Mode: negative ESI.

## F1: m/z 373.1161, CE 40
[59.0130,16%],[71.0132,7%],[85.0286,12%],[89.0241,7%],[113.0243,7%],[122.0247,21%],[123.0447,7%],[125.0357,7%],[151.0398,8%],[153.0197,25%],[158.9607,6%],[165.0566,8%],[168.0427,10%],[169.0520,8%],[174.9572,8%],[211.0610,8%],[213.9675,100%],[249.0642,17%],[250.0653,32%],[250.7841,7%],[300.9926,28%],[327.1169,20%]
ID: Ion formula probably C16H21O10-. A better scan would help confirm this. Some main peaks are unassigned, so the spectrum may be mixed. The spectrum may be mixed. Retention time: 4.9 min.

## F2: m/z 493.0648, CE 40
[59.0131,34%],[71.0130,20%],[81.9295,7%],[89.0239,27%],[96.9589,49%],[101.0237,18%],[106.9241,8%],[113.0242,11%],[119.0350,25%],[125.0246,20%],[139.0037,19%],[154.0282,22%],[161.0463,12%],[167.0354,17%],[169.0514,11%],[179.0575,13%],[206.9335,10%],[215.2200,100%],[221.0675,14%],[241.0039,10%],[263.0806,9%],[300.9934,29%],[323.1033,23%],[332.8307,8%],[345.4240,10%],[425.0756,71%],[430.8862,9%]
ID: No annotation. The spectrum may be mixed. Retention time: 4.9 min.

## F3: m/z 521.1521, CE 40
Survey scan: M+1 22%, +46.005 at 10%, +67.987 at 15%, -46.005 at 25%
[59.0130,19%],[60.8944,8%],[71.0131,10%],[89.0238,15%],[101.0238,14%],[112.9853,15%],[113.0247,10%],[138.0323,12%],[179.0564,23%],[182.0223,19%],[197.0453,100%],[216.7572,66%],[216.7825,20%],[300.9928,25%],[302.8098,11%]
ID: Precursor loses C12H20O10 to 197.0453. The ion is C21H29O15-. A better scan would help confirm this. Retention time: 4.9 min.

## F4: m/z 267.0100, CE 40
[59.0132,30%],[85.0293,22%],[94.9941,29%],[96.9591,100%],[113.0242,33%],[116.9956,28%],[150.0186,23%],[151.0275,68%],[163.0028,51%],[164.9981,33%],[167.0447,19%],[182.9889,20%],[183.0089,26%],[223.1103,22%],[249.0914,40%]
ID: No annotation. The spectrum may be mixed. Retention time: 4.9 min.

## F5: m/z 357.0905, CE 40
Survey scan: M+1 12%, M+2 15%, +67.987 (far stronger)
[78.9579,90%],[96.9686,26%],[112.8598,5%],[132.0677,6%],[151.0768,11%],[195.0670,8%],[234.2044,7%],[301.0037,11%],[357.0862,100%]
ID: Ion formula probably C11H22N2O7PS-. Retention time: 4.9 min.

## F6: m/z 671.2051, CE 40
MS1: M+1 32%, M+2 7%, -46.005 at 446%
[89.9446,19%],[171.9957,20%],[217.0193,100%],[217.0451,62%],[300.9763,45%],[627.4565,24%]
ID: The ion is C26H39O20-. This ion alone may not settle the call. Some main peaks are unassigned, so the spectrum may be mixed. Retention time: 5.0 min.

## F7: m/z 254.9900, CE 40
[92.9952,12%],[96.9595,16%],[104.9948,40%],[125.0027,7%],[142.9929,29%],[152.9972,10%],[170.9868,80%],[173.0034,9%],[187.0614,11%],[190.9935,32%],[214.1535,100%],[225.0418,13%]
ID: Ion formula probably C6H2F7O3-. A better scan would help confirm this. The spectrum may be mixed. Retention time: 5.0 min.

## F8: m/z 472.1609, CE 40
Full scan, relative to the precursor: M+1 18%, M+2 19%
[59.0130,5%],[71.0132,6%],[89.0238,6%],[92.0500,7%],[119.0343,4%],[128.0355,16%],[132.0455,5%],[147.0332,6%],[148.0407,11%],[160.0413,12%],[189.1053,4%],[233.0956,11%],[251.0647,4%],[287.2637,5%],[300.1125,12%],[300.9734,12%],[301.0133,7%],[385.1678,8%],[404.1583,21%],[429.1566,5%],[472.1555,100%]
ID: Reads as metal adduct ion. Retention time: 5.0 min.

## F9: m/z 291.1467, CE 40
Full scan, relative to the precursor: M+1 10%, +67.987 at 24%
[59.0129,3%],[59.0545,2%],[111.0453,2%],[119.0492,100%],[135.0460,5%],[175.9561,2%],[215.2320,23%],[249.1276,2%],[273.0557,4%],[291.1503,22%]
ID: Candidate ion formulas, none certain: C14H19N4O3- 0.39. Retention time: 5.0 min.

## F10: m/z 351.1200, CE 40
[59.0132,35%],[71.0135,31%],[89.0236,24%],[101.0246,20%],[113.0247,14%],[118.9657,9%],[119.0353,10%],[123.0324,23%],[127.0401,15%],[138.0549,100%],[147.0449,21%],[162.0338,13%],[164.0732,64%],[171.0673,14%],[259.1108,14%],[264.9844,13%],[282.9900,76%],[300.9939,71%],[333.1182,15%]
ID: Unknown. The spectrum may be mixed. Retention time: 5.0 min.

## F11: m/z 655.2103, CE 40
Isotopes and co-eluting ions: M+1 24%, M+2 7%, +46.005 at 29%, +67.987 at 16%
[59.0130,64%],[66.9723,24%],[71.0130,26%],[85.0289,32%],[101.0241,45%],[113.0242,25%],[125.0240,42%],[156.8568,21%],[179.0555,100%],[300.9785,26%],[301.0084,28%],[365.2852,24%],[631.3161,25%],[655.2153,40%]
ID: Ion formula probably C26H39O19-. A better scan would help confirm this. Retention time: 5.0 min.

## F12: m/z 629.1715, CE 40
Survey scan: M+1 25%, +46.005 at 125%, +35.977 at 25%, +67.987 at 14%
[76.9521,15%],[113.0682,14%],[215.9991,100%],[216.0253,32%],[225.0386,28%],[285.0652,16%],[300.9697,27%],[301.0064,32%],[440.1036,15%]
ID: Ion formula probably C25H34NaO17-. This ion alone may not settle the call. Some main peaks are unassigned, so the spectrum may be mixed. Retention time: 5.0 min.

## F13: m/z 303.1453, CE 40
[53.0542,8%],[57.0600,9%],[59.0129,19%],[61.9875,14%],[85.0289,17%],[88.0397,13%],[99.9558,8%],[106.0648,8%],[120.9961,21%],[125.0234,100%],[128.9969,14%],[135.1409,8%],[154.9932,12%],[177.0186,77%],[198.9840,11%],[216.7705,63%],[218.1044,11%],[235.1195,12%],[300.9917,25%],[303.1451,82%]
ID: Not annotated. The spectrum may be mixed. Retention time: 5.0 min.

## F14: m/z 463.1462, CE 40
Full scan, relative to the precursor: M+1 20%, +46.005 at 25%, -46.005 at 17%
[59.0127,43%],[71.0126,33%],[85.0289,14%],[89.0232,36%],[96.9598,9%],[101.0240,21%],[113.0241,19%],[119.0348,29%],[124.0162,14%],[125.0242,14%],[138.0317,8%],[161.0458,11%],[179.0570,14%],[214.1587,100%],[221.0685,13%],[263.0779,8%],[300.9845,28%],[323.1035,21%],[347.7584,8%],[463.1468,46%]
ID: The ion is C19H27O13-. Retention time: 5.0 min.

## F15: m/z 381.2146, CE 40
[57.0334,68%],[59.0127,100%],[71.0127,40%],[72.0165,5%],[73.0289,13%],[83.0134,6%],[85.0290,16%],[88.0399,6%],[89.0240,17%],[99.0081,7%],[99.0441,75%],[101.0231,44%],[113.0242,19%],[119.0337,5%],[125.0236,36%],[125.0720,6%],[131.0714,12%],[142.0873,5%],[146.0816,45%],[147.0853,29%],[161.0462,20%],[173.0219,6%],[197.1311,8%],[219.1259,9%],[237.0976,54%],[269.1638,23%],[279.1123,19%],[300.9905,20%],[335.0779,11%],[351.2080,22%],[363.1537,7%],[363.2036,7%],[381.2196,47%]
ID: Candidate ion formulas, none certain: C18H29N4O5- 0.86. The first would be C18H30N4O5 as [M-H]-. The spectrum may be mixed. Retention time: 5.0 min.

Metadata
Source: Triticum aestivum
Mass spectrometer: Thermo Q Exactive HF-X Orbitrap
Method: negative polarity, C18
Material: grain
Extract: 80% methanol
Strain: Zhengmai 7698
Run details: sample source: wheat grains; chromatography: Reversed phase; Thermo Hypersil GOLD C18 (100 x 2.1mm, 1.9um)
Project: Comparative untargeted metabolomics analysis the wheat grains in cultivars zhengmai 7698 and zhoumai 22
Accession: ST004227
